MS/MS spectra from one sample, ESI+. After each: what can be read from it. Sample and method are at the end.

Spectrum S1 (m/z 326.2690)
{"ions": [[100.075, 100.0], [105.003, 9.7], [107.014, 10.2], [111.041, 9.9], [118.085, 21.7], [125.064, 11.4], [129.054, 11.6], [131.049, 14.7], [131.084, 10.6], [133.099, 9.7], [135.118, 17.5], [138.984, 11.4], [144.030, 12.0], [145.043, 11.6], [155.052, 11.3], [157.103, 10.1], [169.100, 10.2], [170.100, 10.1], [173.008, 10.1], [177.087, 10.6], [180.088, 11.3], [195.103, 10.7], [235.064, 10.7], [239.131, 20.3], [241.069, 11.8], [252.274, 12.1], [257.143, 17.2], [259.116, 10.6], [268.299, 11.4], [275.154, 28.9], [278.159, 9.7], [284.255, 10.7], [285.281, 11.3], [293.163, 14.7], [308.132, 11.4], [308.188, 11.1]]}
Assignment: Best ion formula, uncertain: C19H36NO3+. Much of the strong signal is not assigned to this ion. Elutes at 9.9 min.

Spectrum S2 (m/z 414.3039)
{"ions": [[91.056, 10.2], [95.087, 9.3], [104.052, 24.1, "C4H10NS+"], [105.072, 11.7, "C5H13S+"], [109.103, 9.7], [132.099, 12.0], [133.032, 29.0, "C5H9O2S+"], [133.059, 9.2], [135.116, 14.8, "C10H15+"], [137.135, 8.1], [140.067, 8.5], [143.877, 8.9], [146.055, 8.5], [147.118, 13.5], [150.058, 100.0, "C5H12NO2S+"], [151.063, 11.0], [159.076, 17.2], [161.132, 10.6, "C12H17+"], [175.150, 13.8, "C10H23S+"], [177.084, 8.7], [189.164, 8.4, "C14H21+"], [217.213, 8.7], [229.195, 12.3], [253.071, 9.1], [275.157, 10.4], [293.299, 13.1], [301.144, 12.6], [305.124, 8.3], [309.146, 8.7], [315.143, 8.3], [317.242, 12.4], [320.290, 20.0], [356.205, 8.7], [366.297, 40.5, "C22H40NO3+ (CH4S lost)"], [372.225, 8.3], [399.322, 16.9]]}
Assignment: Probably FA 18:1 amide of methionine, C23H43NO3S, as [M+H]+. Elutes at 10.0 min.

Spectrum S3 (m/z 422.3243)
{"ions": [[91.069, 1.2], [118.024, 1.2], [123.118, 1.3, "C9H15+"], [132.993, 1.3], [134.095, 1.1, "C9H12N+"], [137.081, 1.3, "C5H13O4+"], [140.068, 6.8, "C5H11NNaO2+"], [142.078, 1.3], [157.008, 1.3], [161.130, 1.5], [165.097, 1.1], [201.163, 1.1], [209.203, 1.2], [227.921, 1.4], [231.981, 1.3], [244.905, 1.2], [247.181, 1.2], [296.242, 1.2], [298.062, 1.5], [304.261, 4.3], [305.232, 1.2], [306.101, 1.1], [322.271, 1.5], [323.191, 1.2], [323.255, 18.5], [324.259, 2.4], [333.861, 1.1], [340.221, 1.1], [343.297, 1.2, "C22H40NaO+ (CH5NO3 lost)"], [353.214, 1.4], [391.923, 1.2], [401.320, 1.2], [404.317, 2.8], [405.345, 1.9], [405.392, 1.1], [422.323, 100.0, "C23H45NNaO4+ (precursor)"]]}
Assignment: Best ion formula, uncertain: C23H45NNaO4+. Elutes at 10.0 min.

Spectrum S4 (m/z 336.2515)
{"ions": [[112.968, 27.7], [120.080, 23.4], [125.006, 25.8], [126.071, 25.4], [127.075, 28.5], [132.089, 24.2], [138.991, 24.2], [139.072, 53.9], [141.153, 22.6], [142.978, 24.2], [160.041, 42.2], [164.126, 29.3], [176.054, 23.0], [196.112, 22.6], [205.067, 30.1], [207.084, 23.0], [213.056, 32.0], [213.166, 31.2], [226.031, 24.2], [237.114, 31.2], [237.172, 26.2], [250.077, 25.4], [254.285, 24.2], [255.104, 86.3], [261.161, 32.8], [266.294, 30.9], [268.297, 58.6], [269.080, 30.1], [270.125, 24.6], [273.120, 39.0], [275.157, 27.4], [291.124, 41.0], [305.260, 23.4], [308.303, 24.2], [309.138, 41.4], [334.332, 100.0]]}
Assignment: Ion formula C18H35NNaO3+; adduct and structure open. Another ion of the same compound would help confirm this. Much of the strong signal is not assigned to this ion. Elutes at 10.0 min.

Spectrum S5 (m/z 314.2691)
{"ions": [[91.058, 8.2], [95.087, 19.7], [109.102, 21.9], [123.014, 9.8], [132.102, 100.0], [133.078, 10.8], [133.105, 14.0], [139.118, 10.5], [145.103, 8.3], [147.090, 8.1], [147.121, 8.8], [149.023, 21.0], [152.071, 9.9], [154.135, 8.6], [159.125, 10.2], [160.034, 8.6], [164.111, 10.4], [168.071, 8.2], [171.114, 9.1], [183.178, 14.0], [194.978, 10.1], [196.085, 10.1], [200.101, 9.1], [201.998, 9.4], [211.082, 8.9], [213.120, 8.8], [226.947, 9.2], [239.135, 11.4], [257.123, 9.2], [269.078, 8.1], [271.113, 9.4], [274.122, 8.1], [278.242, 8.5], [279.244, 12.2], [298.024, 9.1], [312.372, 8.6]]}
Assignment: Ion formula C18H36NO3+; adduct and structure open. Elutes at 10.0 min.

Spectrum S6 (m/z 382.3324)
{"ions": [[91.056, 7.6], [109.100, 25.1, "C8H13+"], [111.116, 7.3, "C8H15+"], [116.035, 7.5, "C4H6NO3+"], [118.086, 100.0, "C5H12NO2+"], [119.088, 10.6], [121.100, 8.9, "C9H13+"], [123.118, 11.7, "C9H15+"], [131.054, 7.9], [135.116, 22.0, "C10H15+"], [139.111, 8.1, "C9H15O+"], [147.117, 8.3, "C11H15+"], [149.129, 10.4], [153.127, 7.6, "C10H17O+"], [153.817, 8.2], [171.116, 10.6, "C13H15+"], [173.130, 12.1], [187.150, 9.8], [199.141, 11.4], [211.149, 10.6], [213.161, 7.5], [228.212, 7.2], [237.172, 7.3], [245.190, 7.4], [247.241, 8.3, "C18H31+"], [252.186, 11.4], [254.198, 13.0], [255.207, 18.8], [307.184, 7.5], [311.284, 8.2], [321.170, 8.8], [329.372, 9.6], [331.207, 7.6], [364.360, 11.2], [367.337, 8.5], [382.331, 9.6, "C23H44NO3+ (precursor)"]]}
Assignment: Tentatively the lipid FA 18:1 amide of valine (C23H43NO3, [M+H]+). Elutes at 10.1 min.

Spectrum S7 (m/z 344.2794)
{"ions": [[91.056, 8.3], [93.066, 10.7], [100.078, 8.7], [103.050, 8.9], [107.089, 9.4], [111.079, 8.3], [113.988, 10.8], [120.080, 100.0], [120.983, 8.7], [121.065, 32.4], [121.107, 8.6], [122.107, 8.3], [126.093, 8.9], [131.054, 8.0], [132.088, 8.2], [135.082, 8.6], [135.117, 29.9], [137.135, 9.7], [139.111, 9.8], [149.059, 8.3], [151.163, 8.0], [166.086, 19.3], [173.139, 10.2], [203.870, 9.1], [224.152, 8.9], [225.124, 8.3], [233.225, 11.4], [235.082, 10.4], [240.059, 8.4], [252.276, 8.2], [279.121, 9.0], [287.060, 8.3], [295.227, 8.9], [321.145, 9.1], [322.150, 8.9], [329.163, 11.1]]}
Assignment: Candidate ion formulas, none certain: C19H38NO4+ 0.37. Fragments with one fitting formula: 135.117 C10H15+. Elutes at 10.1 min.

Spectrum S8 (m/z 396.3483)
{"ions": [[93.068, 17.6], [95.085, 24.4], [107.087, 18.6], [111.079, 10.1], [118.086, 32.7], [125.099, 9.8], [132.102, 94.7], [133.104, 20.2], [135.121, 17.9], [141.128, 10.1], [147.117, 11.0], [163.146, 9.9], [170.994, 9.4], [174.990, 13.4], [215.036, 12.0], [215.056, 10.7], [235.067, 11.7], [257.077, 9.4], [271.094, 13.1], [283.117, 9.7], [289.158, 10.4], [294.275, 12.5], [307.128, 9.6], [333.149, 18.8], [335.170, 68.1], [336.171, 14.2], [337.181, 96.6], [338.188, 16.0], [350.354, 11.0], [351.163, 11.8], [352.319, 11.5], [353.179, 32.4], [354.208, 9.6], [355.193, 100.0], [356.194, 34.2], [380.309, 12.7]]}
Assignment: Ion formula C24H46NO3+; adduct and structure open. This scan alone may not settle the call. Much of the strong signal is not assigned to this ion. Elutes at 10.4 min.

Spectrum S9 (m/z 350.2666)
{"ions": [[91.054, 8.3, "C7H7+"], [95.087, 5.5], [103.054, 12.9, "C8H7+"], [103.876, 5.3], [105.071, 6.4, "C8H9+"], [109.101, 8.9, "C8H13+"], [119.089, 5.8], [121.065, 100.0, "C8H9O+"], [121.106, 5.4], [122.069, 9.4], [123.096, 5.1], [123.116, 5.4, "C9H15+"], [133.098, 14.4], [133.121, 5.6, "C7H17O2+"], [135.039, 5.9], [138.091, 12.9, "C8H12NO+"], [139.095, 5.3], [149.134, 5.7], [154.965, 5.5], [161.168, 6.7], [178.051, 5.2], [179.034, 10.0], [210.096, 5.3], [233.148, 5.3], [255.256, 5.3], [261.232, 6.1], [269.117, 6.0], [289.258, 5.4], [291.154, 6.3], [305.827, 5.7], [332.337, 6.9], [337.201, 11.7], [347.340, 7.1], [348.284, 16.0], [348.348, 35.6], [350.268, 12.9, "C19H37NNaO3+ (precursor)"]]}
Assignment: Tentatively Val-C14:0, CCCCCCCCCCCCCC(=O)NC(C(=O)O)C(C)C or a related isomer (C19H37NO3, [M+Na]+). Another ion of the same compound would help confirm this. Elutes at 10.7 min.

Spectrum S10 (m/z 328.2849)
{"ions": [[69.981, 8.8], [95.083, 10.3], [96.088, 9.0], [97.098, 7.6], [98.977, 9.7], [100.076, 8.5, "C5H10NO+"], [101.070, 8.3], [107.084, 8.3, "C8H11+"], [109.102, 11.0, "C8H13+"], [109.120, 11.4], [118.085, 100.0, "C5H12NO2+"], [119.089, 11.8], [124.121, 8.1], [133.098, 9.2], [135.129, 8.9], [137.134, 19.0], [153.008, 9.3], [155.124, 9.0], [165.113, 8.2], [173.152, 7.9, "C10H21O2+"], [179.031, 8.9], [181.130, 9.2], [182.063, 7.8], [187.227, 10.7], [188.914, 8.1], [196.006, 7.5], [199.099, 7.5], [211.203, 8.6], [219.096, 8.5], [224.251, 7.9], [233.148, 8.8], [249.063, 10.4], [282.287, 9.4], [300.204, 8.2], [309.243, 13.1], [319.736, 7.5]]}
Assignment: Tentatively Val-C14:0, CCCCCCCCCCCCCC(=O)NC(C(=O)O)C(C)C or a related isomer (C19H37NO3, [M+H]+). Elutes at 10.8 min.
Possible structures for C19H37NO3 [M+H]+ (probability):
  Val-C14:0, CCCCCCCCCCCCCC(=O)NC(C(=O)O)C(C)C: 0.45
  not listed: 0.55

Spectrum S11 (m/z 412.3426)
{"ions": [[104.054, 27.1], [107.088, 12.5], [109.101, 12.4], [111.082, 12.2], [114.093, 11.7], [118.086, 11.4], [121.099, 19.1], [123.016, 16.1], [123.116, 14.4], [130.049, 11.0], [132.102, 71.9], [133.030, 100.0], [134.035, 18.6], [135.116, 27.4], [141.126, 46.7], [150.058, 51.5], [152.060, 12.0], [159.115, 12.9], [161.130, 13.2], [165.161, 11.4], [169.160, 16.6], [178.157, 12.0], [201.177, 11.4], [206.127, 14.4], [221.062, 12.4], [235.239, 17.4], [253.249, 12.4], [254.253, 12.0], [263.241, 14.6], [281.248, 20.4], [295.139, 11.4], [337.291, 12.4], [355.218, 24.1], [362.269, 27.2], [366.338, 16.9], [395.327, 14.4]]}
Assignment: Best ion formula, uncertain: C24H46NO4+. Much of the strong signal is not assigned to this ion. Elutes at 10.8 min.

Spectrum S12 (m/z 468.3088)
{"ions": [[93.080, 5.1], [119.089, 5.0], [123.085, 4.7], [129.018, 5.0, "C5H5O4+"], [151.075, 9.6, "C9H11O2+"], [153.062, 4.7], [155.121, 4.8], [159.122, 4.8], [162.110, 6.3], [176.989, 4.7], [185.100, 5.1], [187.140, 5.2], [188.067, 19.7, "C9H11NNaO2+"], [201.016, 5.1], [207.044, 4.7], [207.161, 4.7], [246.101, 5.0], [253.082, 4.9, "C14H14NaO3+"], [255.110, 4.9], [264.093, 5.1], [277.291, 5.6, "C20H37+"], [294.317, 9.9, "C20H40N+"], [301.166, 6.2], [302.243, 10.7, "C18H33NNaO+"], [303.226, 9.2], [321.239, 36.4], [322.247, 5.0], [337.138, 4.7], [354.214, 5.7], [357.067, 5.1], [423.316, 4.9], [431.370, 5.1], [450.300, 5.5, "C27H41NNaO3+ (H2O lost)"], [453.460, 5.1], [466.237, 5.8], [468.308, 100.0, "C27H43NNaO4+ (precursor)"]]}
Assignment: Best ion formula, uncertain: C27H43NNaO4+. Another ion of the same compound would help confirm this. Elutes at 10.8 min.

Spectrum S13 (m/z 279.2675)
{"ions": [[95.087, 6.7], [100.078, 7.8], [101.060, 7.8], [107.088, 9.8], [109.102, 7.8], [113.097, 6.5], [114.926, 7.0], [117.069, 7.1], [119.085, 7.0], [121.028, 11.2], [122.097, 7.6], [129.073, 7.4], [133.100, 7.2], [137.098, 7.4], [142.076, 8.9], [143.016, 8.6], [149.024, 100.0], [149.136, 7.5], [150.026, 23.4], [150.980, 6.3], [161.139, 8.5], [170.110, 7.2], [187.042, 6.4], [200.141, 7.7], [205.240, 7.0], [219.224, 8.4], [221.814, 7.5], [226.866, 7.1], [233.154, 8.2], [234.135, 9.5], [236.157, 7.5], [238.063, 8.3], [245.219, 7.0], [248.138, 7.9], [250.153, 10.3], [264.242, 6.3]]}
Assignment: Fragments with one fitting formula: 109.102 C8H13+, 95.087 C7H11+. Elutes at 10.9 min.

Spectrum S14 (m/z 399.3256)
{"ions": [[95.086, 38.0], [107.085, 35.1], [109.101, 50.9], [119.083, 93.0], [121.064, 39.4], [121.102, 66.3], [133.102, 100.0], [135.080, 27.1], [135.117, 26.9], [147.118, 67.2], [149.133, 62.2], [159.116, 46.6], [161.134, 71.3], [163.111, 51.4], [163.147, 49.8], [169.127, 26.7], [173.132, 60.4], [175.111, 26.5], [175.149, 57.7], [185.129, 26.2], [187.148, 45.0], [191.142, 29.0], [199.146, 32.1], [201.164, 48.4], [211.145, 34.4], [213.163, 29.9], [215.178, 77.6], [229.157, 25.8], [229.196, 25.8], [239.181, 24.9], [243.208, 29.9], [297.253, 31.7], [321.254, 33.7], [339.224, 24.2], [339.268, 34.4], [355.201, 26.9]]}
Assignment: Fragments with one fitting formula: 173.132 C13H17+, 149.133 C11H17+, 135.117 C10H15+, 133.102 C10H13+, 121.102 C9H13+, 109.101 C8H13+, 107.085 C8H11+, 95.086 C7H11+. Elutes at 10.9 min.

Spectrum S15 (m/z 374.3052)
{"ions": [[70.015, 4.9], [91.056, 7.5, "C7H7+"], [95.083, 5.0], [97.101, 6.5, "C7H13+"], [102.056, 4.4, "C4H8NO2+"], [103.054, 9.2, "C8H7+"], [104.054, 8.2], [107.083, 4.7], [120.080, 25.7, "C8H10N+"], [121.064, 100.0, "C8H9O+"], [121.104, 5.6], [122.046, 4.7], [122.069, 9.4], [123.129, 5.3], [131.086, 4.6, "C10H11+"], [133.031, 7.8], [138.090, 12.5, "C8H12NO+"], [150.057, 11.3], [155.099, 4.5], [161.129, 7.1], [163.147, 4.6, "C12H19+"], [166.085, 12.9, "C9H12NO2+"], [175.153, 5.2], [183.019, 5.3], [183.114, 4.6], [184.090, 4.8], [186.134, 4.4], [207.136, 5.3], [238.960, 4.5], [255.218, 5.1], [261.123, 5.1], [285.181, 4.4], [319.185, 5.3], [335.183, 6.6], [355.265, 12.2], [374.304, 13.5, "C24H40NO2+ (precursor)"]]}
Assignment: C24H40NO2+; most likely C24H39NO2 as [M+H]+. No structure assigned. Elutes at 11.1 min.

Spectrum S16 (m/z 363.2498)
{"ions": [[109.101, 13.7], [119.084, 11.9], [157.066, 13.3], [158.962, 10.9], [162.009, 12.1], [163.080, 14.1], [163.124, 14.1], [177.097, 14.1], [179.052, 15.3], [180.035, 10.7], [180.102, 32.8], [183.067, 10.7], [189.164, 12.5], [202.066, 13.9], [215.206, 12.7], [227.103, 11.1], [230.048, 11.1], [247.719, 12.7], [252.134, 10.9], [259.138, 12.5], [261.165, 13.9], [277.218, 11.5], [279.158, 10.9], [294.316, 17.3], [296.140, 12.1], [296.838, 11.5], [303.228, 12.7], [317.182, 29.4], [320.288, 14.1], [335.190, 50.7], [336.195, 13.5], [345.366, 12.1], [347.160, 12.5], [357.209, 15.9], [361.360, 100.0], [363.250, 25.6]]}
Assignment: Losses from the precursor: C2H4O2 to 303.228. Fragments with one fitting formula: 109.101 C8H13+. Elutes at 11.1 min.

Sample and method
The study covers: Homo sapiens, Rattus norvegicus
Acquired on: maXis
Preparation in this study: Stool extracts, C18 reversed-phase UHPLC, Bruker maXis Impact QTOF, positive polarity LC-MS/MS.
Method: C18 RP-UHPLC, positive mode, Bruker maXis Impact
Material: stool
Data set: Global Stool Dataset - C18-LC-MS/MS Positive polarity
